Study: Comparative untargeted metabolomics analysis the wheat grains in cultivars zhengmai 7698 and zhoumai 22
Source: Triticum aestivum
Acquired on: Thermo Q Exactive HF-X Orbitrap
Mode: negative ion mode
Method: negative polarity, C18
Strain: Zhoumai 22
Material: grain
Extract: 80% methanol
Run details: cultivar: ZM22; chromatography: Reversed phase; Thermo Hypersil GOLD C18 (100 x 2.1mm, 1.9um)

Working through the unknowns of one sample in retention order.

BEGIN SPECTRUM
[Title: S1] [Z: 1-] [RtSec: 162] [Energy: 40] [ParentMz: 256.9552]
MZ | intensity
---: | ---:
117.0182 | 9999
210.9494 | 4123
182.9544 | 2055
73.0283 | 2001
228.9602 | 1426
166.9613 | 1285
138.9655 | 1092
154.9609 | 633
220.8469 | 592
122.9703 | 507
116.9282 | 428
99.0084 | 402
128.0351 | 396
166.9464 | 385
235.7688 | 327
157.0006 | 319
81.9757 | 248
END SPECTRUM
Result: Reads as inorganic or metal-containing ion. Confidence 0.80. The spectrum may be mixed.

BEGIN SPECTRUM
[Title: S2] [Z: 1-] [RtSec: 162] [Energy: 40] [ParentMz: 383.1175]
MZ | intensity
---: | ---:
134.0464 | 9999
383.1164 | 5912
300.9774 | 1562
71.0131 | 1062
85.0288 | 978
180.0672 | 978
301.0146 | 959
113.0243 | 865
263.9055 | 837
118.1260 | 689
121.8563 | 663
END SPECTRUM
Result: Not annotated.

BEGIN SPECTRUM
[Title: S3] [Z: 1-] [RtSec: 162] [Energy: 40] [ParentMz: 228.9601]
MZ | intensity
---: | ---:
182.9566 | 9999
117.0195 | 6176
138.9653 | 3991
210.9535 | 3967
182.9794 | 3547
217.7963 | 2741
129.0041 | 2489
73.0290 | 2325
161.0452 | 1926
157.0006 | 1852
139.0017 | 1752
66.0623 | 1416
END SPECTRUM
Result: Reads as inorganic or metal-containing ion. Confidence 0.80. The spectrum may be mixed.

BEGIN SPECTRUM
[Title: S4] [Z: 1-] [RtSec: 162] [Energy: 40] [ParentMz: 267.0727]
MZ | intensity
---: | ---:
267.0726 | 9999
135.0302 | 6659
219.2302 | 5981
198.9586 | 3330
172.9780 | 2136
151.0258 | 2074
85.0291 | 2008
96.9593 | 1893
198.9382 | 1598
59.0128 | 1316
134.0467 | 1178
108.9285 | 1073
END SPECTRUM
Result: Ion formula probably C10H11N4O5-.

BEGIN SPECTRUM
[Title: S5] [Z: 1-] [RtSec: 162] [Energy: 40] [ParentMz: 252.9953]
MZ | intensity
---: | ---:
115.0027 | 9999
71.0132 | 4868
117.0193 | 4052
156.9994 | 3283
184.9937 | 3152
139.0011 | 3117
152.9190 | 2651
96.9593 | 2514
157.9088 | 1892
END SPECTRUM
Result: Unassigned. The spectrum may be mixed.

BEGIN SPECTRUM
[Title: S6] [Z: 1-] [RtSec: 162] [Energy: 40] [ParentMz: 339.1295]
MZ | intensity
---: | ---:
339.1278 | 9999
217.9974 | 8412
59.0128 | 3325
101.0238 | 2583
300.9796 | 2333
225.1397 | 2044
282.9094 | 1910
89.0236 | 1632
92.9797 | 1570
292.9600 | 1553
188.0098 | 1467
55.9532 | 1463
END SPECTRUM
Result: The ion is C13H23O10-. A better scan would help confirm this. Some main peaks are unassigned, so the spectrum may be mixed.

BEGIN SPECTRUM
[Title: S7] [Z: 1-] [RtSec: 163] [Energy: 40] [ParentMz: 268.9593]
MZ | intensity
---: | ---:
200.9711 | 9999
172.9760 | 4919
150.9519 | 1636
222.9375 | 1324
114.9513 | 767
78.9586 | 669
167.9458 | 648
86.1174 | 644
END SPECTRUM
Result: Reads as inorganic or metal-containing ion. Confidence 0.80.

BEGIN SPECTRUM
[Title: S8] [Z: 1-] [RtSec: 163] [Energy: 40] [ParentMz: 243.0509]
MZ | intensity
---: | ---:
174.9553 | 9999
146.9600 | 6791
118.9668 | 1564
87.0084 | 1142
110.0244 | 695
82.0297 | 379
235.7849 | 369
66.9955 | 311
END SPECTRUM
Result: Reads as inorganic or metal-containing ion. Confidence 0.80. The spectrum may be mixed.

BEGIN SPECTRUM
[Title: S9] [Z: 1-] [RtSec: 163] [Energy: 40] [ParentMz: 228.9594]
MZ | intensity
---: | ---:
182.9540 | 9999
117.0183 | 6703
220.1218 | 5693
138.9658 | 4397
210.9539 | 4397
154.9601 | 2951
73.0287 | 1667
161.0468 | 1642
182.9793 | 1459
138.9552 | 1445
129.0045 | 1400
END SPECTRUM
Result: Reads as inorganic or metal-containing ion. Confidence 0.80. The spectrum may be mixed.

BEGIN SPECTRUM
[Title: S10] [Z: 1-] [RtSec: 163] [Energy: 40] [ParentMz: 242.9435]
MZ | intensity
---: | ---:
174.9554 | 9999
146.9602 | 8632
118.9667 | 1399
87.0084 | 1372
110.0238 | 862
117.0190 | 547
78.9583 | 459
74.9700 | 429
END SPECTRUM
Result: No annotation.

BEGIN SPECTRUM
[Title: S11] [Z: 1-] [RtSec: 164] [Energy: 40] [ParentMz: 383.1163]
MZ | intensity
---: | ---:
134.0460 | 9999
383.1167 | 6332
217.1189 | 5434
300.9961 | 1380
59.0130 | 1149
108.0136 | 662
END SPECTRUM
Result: Unassigned.

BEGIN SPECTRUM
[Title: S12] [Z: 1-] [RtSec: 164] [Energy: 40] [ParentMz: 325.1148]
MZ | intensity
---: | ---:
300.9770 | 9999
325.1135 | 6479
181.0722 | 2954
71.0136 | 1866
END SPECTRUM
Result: Ion formula probably C12H21O10-. A better scan would help confirm this.

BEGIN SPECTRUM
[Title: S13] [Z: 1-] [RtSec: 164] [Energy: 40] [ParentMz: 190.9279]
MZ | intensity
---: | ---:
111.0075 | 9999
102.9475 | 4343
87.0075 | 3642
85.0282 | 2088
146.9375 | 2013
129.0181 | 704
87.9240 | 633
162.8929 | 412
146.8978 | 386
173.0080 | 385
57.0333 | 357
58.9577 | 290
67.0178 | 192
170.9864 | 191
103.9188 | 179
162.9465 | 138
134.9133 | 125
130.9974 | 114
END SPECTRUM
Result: Reads as inorganic or metal-containing ion. Confidence 0.80. The spectrum may be mixed.

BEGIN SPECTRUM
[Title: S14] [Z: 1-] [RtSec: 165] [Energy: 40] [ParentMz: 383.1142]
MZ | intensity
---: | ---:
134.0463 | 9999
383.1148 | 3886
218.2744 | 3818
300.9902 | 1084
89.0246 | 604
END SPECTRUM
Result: [M-H]- of C14H20N6O5S; best candidate, uncertain: S-adenosylhomocysteine, Nc1ncnc2c1ncn2C1OC(CSCCC(N)C(=O)O)C(O)C1O. Confidence 0.51.
Annotated peaks: 89.0246 = C3H5O3- | 134.0463 = C5H4N5- | 383.1148 = precursor
Structure candidates for C14H20N6O5S [M-H]-, most likely first: S-adenosylhomocysteine, Nc1ncnc2c1ncn2C1OC(CSCCC(N)C(=O)O)C(O)C1O: 0.51 | something else: 0.49

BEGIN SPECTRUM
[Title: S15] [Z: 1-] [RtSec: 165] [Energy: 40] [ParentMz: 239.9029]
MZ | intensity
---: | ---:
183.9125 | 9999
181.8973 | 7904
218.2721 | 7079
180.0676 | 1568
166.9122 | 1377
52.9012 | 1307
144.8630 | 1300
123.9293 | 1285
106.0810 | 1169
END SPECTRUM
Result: Reads as inorganic or metal-containing ion. Confidence 0.80.

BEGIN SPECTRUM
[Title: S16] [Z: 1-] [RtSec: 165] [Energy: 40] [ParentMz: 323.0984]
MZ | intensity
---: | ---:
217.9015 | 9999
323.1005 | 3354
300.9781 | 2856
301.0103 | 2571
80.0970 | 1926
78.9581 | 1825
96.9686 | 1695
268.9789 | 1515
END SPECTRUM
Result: Ion formula probably C12H19O10-. A better scan would help confirm this. Some main peaks are unassigned, so the spectrum may be mixed.

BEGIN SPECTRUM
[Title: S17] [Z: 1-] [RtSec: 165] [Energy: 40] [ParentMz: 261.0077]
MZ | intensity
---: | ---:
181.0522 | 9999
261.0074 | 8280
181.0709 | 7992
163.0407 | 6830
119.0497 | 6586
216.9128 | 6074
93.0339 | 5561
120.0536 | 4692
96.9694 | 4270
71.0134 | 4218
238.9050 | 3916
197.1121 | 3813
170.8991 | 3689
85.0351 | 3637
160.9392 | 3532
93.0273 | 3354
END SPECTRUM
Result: Reads as inorganic or metal-containing ion. A better scan would help confirm this. Confidence 0.78. The spectrum may be mixed.

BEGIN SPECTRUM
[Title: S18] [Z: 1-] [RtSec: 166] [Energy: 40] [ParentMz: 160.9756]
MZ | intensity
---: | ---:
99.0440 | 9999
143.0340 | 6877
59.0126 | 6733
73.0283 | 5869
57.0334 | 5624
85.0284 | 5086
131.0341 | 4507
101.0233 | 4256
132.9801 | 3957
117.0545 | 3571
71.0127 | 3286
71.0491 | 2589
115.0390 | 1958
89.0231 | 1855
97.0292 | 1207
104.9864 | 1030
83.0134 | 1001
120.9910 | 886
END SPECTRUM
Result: Precursor loses CO to 132.9801. The spectrum may be mixed.

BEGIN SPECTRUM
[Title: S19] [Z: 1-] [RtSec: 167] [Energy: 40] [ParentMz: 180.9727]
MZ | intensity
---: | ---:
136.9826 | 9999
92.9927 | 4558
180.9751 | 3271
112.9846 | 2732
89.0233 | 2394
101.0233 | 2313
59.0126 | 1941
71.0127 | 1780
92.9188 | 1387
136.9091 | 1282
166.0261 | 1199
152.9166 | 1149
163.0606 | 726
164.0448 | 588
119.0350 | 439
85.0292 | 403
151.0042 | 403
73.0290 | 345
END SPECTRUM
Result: Reads as inorganic or metal-containing ion. Confidence 0.80. The spectrum may be mixed.

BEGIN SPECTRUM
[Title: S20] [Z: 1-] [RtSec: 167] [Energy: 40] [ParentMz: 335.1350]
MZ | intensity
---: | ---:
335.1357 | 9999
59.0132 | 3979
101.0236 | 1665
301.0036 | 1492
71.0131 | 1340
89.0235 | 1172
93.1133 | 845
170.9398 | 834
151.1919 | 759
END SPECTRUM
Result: Not annotated.

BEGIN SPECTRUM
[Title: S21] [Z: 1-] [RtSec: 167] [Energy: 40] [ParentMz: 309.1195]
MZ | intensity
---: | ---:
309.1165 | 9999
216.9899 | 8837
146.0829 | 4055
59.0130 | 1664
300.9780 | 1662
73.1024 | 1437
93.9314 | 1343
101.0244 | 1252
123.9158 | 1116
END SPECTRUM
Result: Not annotated. The spectrum may be mixed.

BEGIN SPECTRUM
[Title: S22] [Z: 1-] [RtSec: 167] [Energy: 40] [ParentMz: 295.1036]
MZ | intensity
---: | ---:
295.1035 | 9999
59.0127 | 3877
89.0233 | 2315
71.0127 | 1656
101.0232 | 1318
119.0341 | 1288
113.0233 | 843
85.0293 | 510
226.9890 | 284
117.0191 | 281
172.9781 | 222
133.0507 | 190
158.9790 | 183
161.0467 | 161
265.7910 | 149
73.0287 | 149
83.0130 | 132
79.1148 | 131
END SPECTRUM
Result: No annotation.

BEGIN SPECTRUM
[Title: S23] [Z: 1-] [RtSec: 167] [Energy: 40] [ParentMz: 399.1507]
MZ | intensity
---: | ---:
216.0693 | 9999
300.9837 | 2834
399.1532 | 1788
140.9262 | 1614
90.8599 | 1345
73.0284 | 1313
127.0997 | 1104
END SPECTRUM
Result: Ion formula probably C15H27O12-. A better scan would help confirm this. Some main peaks are unassigned, so the spectrum may be mixed.

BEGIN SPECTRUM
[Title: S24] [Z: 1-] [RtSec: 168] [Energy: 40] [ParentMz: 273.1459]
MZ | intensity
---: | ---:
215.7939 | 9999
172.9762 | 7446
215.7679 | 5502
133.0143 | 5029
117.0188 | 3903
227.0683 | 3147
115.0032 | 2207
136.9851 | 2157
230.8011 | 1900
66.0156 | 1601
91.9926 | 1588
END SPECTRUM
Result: No confident match or formula. The spectrum may be mixed.

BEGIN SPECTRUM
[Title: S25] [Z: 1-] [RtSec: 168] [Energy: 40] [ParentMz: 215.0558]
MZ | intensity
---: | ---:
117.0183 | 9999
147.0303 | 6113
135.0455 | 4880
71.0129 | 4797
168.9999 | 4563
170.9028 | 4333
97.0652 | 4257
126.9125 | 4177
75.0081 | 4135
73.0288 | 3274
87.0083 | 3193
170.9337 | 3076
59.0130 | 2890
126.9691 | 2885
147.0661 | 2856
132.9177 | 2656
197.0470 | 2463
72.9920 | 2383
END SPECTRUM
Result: No confident match or formula. The spectrum may be mixed.
